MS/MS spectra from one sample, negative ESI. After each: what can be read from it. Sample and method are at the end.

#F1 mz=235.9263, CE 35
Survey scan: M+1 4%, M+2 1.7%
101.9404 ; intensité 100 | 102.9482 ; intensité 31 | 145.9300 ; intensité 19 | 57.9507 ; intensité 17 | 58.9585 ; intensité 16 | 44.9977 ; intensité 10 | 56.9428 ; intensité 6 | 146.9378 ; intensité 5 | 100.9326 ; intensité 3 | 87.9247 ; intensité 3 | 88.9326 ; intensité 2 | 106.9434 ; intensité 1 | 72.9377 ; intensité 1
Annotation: Reads as inorganic or metal-containing ion. Retention 208 s.

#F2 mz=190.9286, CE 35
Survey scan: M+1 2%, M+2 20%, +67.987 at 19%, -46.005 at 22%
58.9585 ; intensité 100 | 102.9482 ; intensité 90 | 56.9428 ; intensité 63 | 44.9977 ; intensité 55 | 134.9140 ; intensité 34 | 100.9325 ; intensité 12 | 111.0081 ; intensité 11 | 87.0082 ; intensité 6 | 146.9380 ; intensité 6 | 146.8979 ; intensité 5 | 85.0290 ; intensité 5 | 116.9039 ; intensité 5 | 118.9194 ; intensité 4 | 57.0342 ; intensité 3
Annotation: Reads as inorganic or metal-containing ion. Retention 212 s.

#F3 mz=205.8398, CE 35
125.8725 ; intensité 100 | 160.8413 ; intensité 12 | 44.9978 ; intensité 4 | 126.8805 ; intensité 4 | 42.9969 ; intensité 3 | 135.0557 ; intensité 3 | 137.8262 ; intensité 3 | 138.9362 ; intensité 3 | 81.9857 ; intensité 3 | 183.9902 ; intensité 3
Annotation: Reads as inorganic or metal-containing ion. Retention 212 s.

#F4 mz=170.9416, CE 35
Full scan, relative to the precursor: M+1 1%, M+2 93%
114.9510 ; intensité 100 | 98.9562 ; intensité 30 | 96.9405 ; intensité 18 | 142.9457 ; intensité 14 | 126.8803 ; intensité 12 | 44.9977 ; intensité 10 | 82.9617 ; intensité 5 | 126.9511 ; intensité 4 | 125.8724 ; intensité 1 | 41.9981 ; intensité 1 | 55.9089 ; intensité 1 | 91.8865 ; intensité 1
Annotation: Reads as inorganic or metal-containing ion. Retention 214 s.

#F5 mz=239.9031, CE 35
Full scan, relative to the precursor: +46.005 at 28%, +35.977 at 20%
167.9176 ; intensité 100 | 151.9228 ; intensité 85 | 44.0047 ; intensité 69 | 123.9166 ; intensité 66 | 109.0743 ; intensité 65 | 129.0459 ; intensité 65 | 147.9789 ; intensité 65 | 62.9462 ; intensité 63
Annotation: Reads as inorganic or metal-containing ion. Retention 214 s.

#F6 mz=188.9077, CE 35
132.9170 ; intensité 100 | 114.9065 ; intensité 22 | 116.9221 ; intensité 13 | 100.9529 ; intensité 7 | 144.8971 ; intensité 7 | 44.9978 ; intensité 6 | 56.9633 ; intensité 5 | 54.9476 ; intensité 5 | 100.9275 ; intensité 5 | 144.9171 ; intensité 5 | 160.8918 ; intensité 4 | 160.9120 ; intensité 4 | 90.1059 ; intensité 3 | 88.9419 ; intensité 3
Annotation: Reads as inorganic or metal-containing ion. Retention 225 s.

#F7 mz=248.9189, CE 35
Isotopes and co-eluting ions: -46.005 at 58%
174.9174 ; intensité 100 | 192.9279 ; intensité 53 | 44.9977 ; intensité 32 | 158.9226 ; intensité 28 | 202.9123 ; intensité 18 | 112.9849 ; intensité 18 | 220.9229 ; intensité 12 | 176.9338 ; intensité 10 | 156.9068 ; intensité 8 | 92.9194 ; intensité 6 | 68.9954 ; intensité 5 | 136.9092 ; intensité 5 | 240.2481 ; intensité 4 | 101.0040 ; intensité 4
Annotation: Reads as inorganic or metal-containing ion. Retention 226 s.

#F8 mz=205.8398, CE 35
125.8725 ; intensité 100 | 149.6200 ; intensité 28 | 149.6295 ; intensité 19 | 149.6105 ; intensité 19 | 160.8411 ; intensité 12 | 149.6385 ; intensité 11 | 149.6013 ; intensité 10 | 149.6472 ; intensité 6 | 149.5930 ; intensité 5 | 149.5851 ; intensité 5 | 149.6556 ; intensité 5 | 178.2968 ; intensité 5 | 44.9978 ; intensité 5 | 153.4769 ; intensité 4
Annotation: Reads as inorganic or metal-containing ion. Retention 229 s.

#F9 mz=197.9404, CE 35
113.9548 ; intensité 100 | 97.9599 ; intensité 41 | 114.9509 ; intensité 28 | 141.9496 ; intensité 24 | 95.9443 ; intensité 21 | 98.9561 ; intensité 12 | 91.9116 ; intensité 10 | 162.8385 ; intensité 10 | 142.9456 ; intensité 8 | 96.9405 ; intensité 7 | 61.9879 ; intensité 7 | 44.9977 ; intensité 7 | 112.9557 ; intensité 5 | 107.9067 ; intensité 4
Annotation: Reads as inorganic or metal-containing ion. Retention 229 s.

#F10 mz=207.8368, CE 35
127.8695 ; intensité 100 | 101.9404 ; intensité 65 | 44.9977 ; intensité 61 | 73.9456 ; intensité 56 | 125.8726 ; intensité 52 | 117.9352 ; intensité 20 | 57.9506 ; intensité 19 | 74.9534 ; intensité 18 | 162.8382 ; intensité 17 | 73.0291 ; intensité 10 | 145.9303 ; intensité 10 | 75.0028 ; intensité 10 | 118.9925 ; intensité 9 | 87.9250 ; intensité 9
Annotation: Reads as inorganic or metal-containing ion. The spectrum may be mixed. Retention 232 s.

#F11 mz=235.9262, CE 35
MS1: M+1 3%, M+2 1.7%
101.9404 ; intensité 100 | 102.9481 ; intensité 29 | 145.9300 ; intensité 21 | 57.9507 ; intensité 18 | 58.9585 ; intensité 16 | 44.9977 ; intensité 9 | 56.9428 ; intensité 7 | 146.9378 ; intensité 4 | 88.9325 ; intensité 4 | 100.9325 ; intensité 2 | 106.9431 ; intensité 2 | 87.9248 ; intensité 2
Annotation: Reads as inorganic or metal-containing ion. Retention 234 s.

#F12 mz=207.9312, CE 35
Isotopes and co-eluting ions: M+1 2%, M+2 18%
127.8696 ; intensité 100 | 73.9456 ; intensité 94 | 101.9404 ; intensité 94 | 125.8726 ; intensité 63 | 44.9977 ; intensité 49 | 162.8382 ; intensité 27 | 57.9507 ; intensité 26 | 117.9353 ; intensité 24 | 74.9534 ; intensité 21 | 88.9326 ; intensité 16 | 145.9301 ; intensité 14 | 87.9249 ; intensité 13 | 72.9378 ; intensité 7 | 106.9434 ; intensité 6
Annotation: Reads as inorganic or metal-containing ion. Retention 234 s.

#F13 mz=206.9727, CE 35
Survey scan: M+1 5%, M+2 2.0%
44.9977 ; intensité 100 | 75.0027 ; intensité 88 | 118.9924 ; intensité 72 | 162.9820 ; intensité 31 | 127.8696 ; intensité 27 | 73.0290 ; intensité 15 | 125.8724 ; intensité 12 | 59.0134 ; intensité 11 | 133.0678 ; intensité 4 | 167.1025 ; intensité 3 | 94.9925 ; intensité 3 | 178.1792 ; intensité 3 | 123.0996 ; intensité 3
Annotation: Neutral losses: CO2 to 162.9820. Retention 234 s.

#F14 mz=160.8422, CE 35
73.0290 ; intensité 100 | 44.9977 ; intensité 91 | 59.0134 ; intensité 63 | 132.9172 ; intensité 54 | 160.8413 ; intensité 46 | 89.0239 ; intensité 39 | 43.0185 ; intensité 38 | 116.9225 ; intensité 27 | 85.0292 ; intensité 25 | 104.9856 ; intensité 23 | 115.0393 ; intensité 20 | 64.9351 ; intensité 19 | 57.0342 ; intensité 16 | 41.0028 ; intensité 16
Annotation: No confident match or formula. The spectrum may be mixed. Retention 235 s.

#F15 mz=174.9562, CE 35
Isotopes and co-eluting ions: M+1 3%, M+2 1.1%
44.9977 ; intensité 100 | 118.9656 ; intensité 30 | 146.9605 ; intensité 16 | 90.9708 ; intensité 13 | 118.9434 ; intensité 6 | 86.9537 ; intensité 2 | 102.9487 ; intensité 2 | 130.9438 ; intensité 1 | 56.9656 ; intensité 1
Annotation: Reads as inorganic or metal-containing ion. Retention 236 s.

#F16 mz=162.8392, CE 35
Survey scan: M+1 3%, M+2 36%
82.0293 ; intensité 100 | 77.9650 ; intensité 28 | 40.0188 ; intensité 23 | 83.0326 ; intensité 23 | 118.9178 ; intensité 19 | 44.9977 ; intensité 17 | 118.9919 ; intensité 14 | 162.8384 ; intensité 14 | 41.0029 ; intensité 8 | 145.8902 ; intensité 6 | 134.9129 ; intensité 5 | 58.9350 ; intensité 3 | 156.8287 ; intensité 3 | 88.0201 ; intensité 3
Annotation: Unassigned. Retention 238 s.

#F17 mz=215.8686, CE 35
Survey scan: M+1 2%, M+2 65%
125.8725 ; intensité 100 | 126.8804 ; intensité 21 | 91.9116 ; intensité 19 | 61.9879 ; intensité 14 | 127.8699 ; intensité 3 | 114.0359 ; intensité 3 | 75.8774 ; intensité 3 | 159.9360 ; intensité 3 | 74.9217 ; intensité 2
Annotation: Reads as inorganic or metal-containing ion. Retention 239 s.

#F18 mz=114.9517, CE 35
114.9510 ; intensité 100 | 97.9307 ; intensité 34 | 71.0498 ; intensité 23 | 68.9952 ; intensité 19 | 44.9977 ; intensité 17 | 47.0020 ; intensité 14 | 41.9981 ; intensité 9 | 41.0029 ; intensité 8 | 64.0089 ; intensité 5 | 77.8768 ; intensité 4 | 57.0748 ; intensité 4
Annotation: No annotation. The spectrum may be mixed. Retention 240 s.

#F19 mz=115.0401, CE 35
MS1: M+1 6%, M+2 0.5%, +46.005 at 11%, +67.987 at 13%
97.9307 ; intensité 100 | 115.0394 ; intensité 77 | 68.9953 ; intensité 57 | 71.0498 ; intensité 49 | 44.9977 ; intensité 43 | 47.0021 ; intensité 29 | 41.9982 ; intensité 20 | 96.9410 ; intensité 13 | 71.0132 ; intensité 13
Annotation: C5H7O3-; most likely C5H8O3 as [M-H]-. No structure assigned. Retention 242 s.

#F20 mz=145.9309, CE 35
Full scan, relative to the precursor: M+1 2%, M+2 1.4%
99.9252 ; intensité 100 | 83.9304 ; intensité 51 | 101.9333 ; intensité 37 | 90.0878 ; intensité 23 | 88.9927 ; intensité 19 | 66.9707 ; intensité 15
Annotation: Reads as inorganic or metal-containing ion. A better scan would help confirm this. Retention 242 s.

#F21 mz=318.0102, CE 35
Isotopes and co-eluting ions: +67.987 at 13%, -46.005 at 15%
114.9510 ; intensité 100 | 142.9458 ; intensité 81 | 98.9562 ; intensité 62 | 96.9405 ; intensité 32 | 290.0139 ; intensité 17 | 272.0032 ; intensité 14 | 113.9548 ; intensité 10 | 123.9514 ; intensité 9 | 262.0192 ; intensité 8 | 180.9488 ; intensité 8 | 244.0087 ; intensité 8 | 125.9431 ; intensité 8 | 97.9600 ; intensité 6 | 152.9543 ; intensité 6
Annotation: Neutral losses: CO to 290.0139, CH2O2 to 272.0032. Retention 243 s.

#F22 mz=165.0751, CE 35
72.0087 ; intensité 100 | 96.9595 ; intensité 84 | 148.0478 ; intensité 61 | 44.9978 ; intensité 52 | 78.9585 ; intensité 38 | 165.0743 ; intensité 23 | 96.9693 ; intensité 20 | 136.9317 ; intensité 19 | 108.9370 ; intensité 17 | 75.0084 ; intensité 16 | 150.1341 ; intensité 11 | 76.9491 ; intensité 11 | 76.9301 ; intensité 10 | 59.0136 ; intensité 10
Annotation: Ion formula C9H10NO2-; adduct and structure open. What was isolated is the M+1 isotope of that ion. The spectrum may be mixed. Retention 245 s.

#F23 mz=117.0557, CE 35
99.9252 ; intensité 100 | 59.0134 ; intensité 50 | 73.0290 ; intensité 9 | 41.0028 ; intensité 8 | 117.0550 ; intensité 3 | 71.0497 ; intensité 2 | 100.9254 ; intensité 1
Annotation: Ion formula C5H9O3-; adduct and structure open. The spectrum may be mixed. Retention 248 s.

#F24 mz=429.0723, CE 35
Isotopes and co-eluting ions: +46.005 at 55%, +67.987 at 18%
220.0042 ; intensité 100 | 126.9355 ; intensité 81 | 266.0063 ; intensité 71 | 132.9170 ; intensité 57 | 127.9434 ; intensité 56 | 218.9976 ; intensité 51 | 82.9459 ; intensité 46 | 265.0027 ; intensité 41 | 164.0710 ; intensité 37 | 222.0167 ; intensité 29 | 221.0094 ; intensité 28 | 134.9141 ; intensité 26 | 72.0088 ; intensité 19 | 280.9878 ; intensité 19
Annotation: No annotation. Retention 248 s.

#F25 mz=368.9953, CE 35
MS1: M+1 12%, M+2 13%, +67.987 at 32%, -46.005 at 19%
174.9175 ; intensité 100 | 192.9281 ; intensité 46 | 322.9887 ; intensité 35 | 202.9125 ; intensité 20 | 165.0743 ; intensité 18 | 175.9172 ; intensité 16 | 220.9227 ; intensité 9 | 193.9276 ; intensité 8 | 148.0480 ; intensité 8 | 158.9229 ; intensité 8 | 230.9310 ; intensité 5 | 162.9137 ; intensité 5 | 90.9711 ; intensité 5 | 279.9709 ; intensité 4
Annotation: Reads as inorganic or metal-containing ion. Retention 249 s.

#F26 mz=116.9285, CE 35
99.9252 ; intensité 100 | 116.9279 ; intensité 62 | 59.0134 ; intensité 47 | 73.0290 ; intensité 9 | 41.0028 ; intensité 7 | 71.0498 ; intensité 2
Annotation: Not annotated. Retention 249 s.

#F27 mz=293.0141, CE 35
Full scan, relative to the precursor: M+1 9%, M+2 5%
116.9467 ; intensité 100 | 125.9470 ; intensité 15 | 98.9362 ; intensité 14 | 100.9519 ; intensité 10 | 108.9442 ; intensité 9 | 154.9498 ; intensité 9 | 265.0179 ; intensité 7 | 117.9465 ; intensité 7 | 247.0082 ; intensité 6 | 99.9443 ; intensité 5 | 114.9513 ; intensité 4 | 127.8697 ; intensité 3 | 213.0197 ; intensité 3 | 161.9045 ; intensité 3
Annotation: Reads as inorganic or metal-containing ion. Retention 249 s.

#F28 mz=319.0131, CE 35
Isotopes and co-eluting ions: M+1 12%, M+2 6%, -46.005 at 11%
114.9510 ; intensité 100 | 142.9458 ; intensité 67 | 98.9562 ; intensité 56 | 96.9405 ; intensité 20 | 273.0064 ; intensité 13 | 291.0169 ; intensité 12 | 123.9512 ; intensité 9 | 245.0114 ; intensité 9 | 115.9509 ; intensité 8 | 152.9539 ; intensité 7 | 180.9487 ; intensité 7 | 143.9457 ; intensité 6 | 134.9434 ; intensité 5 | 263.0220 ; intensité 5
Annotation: Reads as inorganic or metal-containing ion. Retention 250 s.

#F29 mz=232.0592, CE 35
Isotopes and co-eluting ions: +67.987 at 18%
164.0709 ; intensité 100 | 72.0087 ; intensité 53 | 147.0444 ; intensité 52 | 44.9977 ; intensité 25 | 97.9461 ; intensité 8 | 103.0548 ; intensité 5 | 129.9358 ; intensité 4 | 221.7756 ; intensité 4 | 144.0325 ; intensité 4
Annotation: No confident match or formula. Retention 251 s.

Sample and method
Species: Homo sapiens
Acquired on: Thermo Orbitrap Fusion Lumos Tribrid
Time: day 28 after CAR T infusion
Treatment: CD19 CAR T cell therapy
Clinical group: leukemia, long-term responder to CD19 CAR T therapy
Method: reversed-phase negative
Material: bone marrow serum
Run details: outcome: Long-term responders
Project: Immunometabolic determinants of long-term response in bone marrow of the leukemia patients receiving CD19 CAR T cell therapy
